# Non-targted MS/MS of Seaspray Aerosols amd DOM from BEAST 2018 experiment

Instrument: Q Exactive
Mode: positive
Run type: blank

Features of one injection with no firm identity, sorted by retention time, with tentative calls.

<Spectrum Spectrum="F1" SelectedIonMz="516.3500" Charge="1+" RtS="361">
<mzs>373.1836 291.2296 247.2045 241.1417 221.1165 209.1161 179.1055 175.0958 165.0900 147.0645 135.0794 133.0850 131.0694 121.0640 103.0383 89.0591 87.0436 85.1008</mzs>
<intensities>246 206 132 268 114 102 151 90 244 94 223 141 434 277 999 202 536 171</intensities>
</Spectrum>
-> [M+NH4]+ of C27H46O8; a weak lead is CCCCCCCCCc1ccc(OCCOCCOCCOCCOCCOCC(=O)O)cc1 or something close to it.
Candidates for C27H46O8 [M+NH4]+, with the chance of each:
  0.42 CCCCCCCCCc1ccc(OCCOCCOCCOCCOCCOCC(=O)O)cc1
  0.08 CCC(C)CCC(CC)c1ccc(OCCOCCOCCOCCOCCOCC(=O)O)cc1
  0.50 not listed
Peaks:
  85.1008 C6H13+
  87.0436 C4H7O2+
  103.0383 C4H7O3+
  121.0640 C8H9O+
  131.0694 C6H11O3+
  135.0794 C9H11O+
  147.0645 C6H11O4+
  165.0900 C10H13O2+
  175.0958 C8H15O4+
  179.1055 C11H15O2+
  209.1161 C12H17O3+
  221.1165 C13H17O3+
  241.1417 C13H21O4+
  247.2045 C17H27O+
  291.2296 C19H31O2+
  373.1836 C18H29O8+

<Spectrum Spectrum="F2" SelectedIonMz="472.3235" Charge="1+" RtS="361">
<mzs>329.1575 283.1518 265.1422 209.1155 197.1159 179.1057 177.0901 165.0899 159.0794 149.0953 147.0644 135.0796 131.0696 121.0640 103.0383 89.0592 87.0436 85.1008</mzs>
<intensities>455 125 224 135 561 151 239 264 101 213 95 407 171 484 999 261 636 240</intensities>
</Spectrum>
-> [M+NH4]+ of C25H42O7; a weak lead is CCCCCCCCCc1ccc(OCCOCCOCCOCCOCC(=O)O)cc1 or something close to it.
Candidates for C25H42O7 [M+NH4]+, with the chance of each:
  0.21 CCCCCCCCCc1ccc(OCCOCCOCCOCCOCC(=O)O)cc1
  0.09 CCC(C)CCC(CC)c1ccc(OCCOCCOCCOCCOCC(=O)O)cc1
  0.05 CCCCCCC(C)(C)c1ccc(OCCOCCOCCOCCOCC(=O)O)cc1 (in silico)
  0.65 not listed
Peaks:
  85.1008 C6H13+
  87.0436 C4H7O2+
  103.0383 C4H7O3+
  121.0640 C8H9O+
  131.0696 C6H11O3+
  135.0796 C9H11O+
  147.0644 C6H11O4+
  149.0953 C10H13O+
  159.0794 C11H11O+
  165.0899 C10H13O2+
  177.0901 C11H13O2+
  179.1057 C11H15O2+
  197.1159 C11H17O3+
  209.1155 C12H17O3+
  283.1518 C15H23O5+
  329.1575 C16H25O7+

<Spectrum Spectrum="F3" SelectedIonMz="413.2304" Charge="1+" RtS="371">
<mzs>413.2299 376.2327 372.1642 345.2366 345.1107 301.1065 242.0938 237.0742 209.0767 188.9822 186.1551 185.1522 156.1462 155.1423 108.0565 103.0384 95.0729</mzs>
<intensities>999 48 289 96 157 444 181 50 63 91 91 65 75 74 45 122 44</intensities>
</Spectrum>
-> No confident match or formula.

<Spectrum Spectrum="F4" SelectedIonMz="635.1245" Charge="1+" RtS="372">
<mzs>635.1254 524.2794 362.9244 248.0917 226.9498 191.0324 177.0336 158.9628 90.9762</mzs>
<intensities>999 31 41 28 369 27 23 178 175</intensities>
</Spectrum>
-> Reads as inorganic or metal-containing ion.

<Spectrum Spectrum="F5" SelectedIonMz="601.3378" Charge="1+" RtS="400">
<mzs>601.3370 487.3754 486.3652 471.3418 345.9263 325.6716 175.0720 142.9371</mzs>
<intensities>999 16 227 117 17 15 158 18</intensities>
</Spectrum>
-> Tentative composition C36H51NaO4P+. Another ion of the same compound would help confirm this.

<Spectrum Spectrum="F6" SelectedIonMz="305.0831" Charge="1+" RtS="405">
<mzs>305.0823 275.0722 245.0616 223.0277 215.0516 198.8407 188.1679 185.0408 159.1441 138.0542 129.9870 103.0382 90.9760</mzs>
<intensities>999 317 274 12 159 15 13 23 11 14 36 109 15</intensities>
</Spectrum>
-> Tentative composition C10H18NaO9+.
Peaks:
  103.0382 C4H7O3+
  185.0408 C6H10NaO5+
  215.0516 C7H12NaO6+ (C3H6O3 lost)
  245.0616 C8H14NaO7+ (C2H4O2 lost)
  275.0722 C9H16NaO8+ (CH2O lost)
  305.0823 C10H18NaO9+ (precursor)

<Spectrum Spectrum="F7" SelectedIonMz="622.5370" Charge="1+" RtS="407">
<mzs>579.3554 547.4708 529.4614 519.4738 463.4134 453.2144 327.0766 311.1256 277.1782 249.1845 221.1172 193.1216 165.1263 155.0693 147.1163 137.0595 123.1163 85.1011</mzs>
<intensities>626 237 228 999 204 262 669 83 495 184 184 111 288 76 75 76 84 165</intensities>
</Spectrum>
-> Tentative composition C38H72NO5+. A better scan would help confirm this.
Peaks:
  85.1011 C6H13+
  123.1163 C9H15+
  137.0595 C8H9O2+
  147.1163 C11H15+
  155.0693 C8H11O3+
  165.1263 C11H17O+
  193.1216 C12H17O2+
  249.1845 C16H25O2+
  277.1782 C17H25O3+
  463.4134 C30H55O3+
  519.4738 C34H63O3+

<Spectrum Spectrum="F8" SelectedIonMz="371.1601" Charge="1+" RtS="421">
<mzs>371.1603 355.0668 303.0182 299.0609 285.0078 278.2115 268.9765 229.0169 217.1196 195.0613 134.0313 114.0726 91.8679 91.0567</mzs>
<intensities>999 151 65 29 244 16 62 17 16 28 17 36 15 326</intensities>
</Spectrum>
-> Reads as siloxane background ion.

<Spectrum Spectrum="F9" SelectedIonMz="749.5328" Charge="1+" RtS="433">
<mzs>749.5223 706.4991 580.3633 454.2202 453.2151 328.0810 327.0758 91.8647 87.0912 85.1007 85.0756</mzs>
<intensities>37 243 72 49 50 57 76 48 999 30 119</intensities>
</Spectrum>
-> No confident match or formula.

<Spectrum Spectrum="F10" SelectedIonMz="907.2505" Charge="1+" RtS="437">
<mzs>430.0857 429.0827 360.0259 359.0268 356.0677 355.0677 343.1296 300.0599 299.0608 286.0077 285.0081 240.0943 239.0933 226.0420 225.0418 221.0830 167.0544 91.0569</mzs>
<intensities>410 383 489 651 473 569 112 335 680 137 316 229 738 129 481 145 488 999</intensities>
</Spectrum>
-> Reads as siloxane background ion.

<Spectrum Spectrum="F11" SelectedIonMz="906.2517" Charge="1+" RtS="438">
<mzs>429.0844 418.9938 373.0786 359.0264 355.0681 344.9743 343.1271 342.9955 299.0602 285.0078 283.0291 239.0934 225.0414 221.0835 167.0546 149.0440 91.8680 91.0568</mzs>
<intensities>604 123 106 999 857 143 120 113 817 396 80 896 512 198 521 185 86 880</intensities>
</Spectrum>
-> Reads as siloxane background ion.

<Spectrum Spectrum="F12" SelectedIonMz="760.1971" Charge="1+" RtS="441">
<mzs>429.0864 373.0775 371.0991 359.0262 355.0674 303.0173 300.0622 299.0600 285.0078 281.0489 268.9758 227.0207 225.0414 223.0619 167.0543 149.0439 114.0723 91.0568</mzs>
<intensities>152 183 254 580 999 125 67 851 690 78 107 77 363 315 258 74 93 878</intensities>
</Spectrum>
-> Reads as siloxane background ion.

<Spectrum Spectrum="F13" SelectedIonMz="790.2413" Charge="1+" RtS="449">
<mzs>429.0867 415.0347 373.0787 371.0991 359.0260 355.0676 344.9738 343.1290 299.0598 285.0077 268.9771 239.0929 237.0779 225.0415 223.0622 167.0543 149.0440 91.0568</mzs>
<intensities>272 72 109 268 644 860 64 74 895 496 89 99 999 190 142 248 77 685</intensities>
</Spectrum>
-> Reads as siloxane background ion.

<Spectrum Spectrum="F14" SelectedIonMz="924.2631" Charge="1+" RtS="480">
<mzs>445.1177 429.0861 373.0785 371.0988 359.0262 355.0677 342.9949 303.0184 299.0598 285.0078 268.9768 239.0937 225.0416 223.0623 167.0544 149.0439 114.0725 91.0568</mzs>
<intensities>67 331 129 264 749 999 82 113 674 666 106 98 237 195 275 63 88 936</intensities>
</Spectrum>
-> Reads as siloxane background ion.

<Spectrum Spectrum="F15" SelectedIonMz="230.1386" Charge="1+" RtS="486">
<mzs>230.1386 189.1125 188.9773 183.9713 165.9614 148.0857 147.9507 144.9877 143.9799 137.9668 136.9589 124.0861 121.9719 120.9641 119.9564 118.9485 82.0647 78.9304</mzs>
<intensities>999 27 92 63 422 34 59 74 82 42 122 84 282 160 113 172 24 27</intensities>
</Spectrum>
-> Tentative composition C12H16N5+. The call may need more than this one scan. Much of the strong signal is not assigned to this ion.

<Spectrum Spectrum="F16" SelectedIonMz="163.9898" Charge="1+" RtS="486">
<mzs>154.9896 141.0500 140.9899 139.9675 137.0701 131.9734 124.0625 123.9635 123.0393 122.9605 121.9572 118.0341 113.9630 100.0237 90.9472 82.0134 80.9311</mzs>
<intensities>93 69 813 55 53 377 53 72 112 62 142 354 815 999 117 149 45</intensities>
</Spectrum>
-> Probably not a sample metabolite as such: iron adduct ion, FeC5H6N3+.

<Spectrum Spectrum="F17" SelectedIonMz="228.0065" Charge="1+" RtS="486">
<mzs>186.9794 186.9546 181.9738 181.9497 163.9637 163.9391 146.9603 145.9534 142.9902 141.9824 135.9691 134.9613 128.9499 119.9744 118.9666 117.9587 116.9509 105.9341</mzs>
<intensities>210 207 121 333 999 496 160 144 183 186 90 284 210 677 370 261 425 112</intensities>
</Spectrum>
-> Reads as inorganic or metal-containing ion.
